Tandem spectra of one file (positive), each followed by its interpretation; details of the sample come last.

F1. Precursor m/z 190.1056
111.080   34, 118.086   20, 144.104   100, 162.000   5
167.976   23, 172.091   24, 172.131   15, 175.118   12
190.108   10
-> Tentative composition C8H16NO4+. Eluted at 1.9 min.

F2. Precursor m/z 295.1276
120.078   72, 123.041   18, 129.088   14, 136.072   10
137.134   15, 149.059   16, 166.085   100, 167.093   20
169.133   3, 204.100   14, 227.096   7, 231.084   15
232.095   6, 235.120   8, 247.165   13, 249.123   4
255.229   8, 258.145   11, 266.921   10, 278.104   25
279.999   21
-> Precursor loses C5H7NO3 to 166.085. Ranked ion formulas (unconfirmed): C14H19N2O5+ (59% of fragment height). The first would be C14H18N2O5 as [M+H]+. Assuming C14H19N2O5+: main product ions: 249.123 C13H17N2O3+, 232.095 C13H14NO3+, 204.100 C12H14NO2+, 149.059 C9H9O2+, 123.041 C2H7N2O4+. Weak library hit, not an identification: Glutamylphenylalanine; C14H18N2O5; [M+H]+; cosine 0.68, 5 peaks. Eluted at 1.9 min.

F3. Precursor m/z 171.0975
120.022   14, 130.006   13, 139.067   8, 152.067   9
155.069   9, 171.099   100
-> Tentative composition C7H16NaO3+. This scan alone may not settle the call. Eluted at 2.0 min.

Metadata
Sample origin: Homo sapiens
Instrument: maXis
Preparation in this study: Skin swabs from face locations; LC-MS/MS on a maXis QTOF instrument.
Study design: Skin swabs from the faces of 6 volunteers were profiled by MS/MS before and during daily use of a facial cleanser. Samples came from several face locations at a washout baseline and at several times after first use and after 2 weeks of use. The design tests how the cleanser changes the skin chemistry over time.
Sample metadata: material: facial skin swab; time: day 1, 0 hours after first use; treatment: Colgate facial cleanser
Study: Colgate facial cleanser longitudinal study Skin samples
